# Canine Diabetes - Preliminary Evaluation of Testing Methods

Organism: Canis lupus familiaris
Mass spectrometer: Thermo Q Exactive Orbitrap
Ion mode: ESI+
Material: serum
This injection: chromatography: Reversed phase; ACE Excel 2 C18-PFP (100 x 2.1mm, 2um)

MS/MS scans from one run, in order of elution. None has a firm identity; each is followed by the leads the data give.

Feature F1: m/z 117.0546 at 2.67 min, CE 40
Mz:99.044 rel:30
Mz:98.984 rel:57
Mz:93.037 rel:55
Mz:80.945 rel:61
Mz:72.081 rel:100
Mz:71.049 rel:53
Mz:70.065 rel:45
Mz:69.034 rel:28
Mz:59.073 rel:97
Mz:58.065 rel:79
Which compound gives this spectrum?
Losses from the precursor: H2O to 99.044, CH2O2 to 71.049. Formula: undetermined. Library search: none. The spectrum may be mixed.

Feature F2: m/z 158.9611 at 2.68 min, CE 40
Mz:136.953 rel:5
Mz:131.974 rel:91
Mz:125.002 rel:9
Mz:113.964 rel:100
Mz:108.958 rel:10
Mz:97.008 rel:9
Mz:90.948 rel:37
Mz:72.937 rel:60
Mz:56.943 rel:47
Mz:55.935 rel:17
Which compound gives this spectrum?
Likely inorganic or metal-containing ion.

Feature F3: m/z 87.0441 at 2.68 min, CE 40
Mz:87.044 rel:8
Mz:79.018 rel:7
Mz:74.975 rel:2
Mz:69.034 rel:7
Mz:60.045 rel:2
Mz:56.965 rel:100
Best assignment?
Tentative composition C4H7O2+. Much of the strong signal is not assigned to this ion.

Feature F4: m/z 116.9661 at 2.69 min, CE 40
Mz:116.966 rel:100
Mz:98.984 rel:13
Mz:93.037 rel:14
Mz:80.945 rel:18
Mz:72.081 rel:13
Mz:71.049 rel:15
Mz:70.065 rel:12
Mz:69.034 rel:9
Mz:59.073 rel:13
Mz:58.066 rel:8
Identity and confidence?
Likely inorganic or metal-containing ion. This scan alone may not settle the call. The spectrum may be mixed.

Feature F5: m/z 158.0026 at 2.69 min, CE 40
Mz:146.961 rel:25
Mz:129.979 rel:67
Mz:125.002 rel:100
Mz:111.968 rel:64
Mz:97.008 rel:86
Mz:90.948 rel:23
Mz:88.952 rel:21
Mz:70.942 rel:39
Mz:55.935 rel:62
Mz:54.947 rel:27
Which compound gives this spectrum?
Likely inorganic or metal-containing ion.

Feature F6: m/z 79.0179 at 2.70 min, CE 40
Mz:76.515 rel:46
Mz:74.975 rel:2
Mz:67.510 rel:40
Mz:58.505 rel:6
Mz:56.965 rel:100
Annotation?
Composition C5H3O+; not identified further. May be an in-source fragment. Much of the strong signal is not assigned to this ion.

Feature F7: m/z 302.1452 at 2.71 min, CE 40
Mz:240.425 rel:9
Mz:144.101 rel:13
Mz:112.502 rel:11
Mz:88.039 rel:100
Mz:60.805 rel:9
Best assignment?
Tentative composition C11H20N5O5+.
Peak assignments: 144.101: C7H14NO2+; 88.039: C3H6NO2+

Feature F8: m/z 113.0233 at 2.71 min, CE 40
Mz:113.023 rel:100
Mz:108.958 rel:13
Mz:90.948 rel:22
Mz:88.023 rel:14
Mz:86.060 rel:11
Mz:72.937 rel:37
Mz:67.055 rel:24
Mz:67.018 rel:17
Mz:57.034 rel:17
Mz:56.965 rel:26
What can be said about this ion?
Tentative composition C5H5O3+. The call may need more than this one scan. Much of the strong signal is not assigned to this ion. The spectrum may be mixed.

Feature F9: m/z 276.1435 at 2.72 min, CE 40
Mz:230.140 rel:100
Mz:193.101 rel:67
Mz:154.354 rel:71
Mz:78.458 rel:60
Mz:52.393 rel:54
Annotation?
Composition C12H22NO6+; not identified further. Another ion of the same compound would help confirm this. Much of the strong signal is not assigned to this ion.

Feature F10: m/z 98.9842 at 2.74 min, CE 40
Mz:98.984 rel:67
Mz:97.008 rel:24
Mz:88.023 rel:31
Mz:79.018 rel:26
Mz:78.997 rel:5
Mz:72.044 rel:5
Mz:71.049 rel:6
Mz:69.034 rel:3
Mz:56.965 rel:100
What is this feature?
Formula: undetermined. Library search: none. The spectrum may be mixed.

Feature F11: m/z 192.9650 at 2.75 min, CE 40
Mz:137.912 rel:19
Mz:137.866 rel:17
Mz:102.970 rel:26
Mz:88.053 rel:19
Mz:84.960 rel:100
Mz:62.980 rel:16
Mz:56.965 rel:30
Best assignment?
Probably not a sample metabolite as such: calcium adduct ion, CaC3H5O7+. The spectrum may be mixed.

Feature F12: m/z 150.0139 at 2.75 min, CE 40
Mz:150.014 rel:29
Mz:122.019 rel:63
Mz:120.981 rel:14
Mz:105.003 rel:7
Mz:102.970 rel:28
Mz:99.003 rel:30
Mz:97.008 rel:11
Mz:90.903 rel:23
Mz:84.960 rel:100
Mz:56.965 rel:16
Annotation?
Likely inorganic or metal-containing ion.

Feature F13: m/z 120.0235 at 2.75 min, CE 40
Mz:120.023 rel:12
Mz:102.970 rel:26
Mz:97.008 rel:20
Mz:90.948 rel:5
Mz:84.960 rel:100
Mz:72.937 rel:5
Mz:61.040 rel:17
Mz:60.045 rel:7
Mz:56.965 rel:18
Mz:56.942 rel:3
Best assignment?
Likely inorganic or metal-containing ion.

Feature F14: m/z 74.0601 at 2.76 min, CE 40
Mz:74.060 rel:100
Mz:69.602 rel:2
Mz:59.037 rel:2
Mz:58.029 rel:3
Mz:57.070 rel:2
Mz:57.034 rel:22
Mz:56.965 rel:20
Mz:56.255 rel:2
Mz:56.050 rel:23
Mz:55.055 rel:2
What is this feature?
Likely formula C3H7NO ([M+H]+, ion C3H8NO+).
Peak assignments: 74.060: precursor; 58.029: C2H4NO+; 57.034: C3H5O+; 56.050: C3H6N+
Possible structures for C3H7NO [M+H]+ (probability): Aminoacetone, CC(=O)CN: 0.43; Propanamide, CCC(N)=O: 0.04; 3-Aminopropanal, NCCC=O: 0.03; something else: 0.50

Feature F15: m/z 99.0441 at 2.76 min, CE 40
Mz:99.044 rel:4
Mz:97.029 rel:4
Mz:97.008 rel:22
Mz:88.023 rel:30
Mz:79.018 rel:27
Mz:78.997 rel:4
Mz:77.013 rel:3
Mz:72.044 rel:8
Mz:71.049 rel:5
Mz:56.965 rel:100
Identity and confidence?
Tentative composition C5H7O2+. Another ion of the same compound would help confirm this. Much of the strong signal is not assigned to this ion. The spectrum may be mixed.

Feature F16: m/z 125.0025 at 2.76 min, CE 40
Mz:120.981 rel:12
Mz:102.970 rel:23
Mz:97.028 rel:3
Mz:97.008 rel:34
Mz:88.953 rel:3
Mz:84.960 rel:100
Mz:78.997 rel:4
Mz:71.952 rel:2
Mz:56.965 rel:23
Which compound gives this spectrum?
Likely inorganic or metal-containing ion. The spectrum may be mixed.

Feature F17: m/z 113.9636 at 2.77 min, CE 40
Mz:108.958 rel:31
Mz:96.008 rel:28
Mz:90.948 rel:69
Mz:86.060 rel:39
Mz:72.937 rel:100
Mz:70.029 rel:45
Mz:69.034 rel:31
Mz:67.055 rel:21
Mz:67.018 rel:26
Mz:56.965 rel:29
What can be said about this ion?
Probably not a sample metabolite as such: iron adduct ion, FeC2H4NO+.

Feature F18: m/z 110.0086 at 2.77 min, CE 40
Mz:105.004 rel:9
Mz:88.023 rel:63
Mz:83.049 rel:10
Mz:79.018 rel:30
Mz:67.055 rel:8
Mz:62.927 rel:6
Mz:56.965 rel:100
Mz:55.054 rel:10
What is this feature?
Formula: undetermined. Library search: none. The spectrum may be mixed.

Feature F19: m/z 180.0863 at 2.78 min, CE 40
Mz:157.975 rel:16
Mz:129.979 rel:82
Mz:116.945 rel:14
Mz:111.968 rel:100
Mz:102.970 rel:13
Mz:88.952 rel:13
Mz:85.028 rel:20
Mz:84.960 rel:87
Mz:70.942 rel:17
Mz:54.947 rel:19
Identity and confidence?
Likely inorganic or metal-containing ion.

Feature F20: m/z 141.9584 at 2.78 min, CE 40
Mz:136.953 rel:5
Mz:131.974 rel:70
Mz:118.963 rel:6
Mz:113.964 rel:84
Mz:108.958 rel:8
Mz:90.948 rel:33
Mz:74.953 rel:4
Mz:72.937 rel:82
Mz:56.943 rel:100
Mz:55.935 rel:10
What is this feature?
Likely inorganic or metal-containing ion.

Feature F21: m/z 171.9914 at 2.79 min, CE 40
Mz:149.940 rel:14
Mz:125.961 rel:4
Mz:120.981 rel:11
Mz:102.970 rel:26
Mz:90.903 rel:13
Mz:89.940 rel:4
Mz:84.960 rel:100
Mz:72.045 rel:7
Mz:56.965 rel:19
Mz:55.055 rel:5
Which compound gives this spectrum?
Likely inorganic or metal-containing ion.

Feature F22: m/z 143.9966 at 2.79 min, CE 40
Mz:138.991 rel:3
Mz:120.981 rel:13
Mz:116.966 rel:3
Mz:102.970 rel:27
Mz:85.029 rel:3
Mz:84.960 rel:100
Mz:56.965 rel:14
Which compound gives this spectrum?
Likely inorganic or metal-containing ion.

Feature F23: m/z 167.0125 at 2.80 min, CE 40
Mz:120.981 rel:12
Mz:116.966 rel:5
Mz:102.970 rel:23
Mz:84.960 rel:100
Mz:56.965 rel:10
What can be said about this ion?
Probably not a sample metabolite as such: calcium adduct ion, CaC5H7N2O2+.

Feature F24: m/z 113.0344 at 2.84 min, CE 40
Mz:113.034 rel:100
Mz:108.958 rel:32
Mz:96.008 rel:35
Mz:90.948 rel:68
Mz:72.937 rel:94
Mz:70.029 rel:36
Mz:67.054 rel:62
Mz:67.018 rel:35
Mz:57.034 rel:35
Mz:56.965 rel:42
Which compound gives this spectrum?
Composition C4H5N2O2+; not identified further. The spectrum may be mixed.

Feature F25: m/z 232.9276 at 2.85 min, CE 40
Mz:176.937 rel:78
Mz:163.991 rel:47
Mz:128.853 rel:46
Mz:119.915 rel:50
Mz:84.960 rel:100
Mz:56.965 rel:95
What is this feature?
Likely inorganic or metal-containing ion. This scan alone may not settle the call.

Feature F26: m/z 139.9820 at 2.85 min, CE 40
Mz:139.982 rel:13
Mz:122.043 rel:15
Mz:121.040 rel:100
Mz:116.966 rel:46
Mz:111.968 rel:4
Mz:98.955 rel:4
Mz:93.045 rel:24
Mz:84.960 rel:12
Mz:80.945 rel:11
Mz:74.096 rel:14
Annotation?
Likely inorganic or metal-containing ion. This scan alone may not settle the call. The spectrum may be mixed.

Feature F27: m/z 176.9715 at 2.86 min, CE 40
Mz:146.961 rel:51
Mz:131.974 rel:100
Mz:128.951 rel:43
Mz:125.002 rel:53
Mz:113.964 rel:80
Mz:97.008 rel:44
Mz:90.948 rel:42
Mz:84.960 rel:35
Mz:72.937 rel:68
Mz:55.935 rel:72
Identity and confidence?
Likely inorganic or metal-containing ion. The spectrum may be mixed.

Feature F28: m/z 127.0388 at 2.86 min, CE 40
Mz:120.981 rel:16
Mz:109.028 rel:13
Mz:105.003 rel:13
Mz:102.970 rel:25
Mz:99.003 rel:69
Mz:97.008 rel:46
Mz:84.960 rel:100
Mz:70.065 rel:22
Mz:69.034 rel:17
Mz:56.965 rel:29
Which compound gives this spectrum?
Formula: undetermined. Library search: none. The spectrum may be mixed.

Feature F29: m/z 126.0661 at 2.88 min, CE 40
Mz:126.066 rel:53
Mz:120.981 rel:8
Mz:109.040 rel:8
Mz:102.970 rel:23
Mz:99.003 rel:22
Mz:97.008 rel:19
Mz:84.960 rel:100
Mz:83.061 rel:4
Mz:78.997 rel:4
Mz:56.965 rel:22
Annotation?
Tentative composition C5H8N3O+. Much of the strong signal is not assigned to this ion. The spectrum may be mixed.

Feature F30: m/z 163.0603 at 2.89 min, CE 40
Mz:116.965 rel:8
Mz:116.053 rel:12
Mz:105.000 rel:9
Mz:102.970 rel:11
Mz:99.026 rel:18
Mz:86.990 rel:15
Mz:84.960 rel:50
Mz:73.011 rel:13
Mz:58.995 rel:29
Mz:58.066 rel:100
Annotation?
Tentative composition C6H11O5+. This scan alone may not settle the call. Much of the strong signal is not assigned to this ion.

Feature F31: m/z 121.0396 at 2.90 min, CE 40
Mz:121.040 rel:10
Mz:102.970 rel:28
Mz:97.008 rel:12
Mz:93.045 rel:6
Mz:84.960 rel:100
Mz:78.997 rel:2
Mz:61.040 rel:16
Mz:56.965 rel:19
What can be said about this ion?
Tentative composition C6H5N2O+. Much of the strong signal is not assigned to this ion. The spectrum may be mixed.

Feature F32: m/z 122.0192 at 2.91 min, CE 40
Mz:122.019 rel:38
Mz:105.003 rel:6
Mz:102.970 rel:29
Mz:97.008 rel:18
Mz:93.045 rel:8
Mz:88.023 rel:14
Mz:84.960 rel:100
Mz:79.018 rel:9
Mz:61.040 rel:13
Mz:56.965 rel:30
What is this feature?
Formula: undetermined. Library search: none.

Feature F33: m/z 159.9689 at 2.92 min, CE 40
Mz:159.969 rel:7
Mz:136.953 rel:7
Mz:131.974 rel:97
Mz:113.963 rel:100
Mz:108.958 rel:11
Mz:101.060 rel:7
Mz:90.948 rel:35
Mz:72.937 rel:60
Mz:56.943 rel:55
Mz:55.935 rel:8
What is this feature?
Likely inorganic or metal-containing ion.

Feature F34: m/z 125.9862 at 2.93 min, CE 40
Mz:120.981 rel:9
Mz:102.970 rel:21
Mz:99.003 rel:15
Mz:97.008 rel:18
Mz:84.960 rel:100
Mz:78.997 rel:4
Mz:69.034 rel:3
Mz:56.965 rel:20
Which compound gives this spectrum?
Likely inorganic or metal-containing ion.
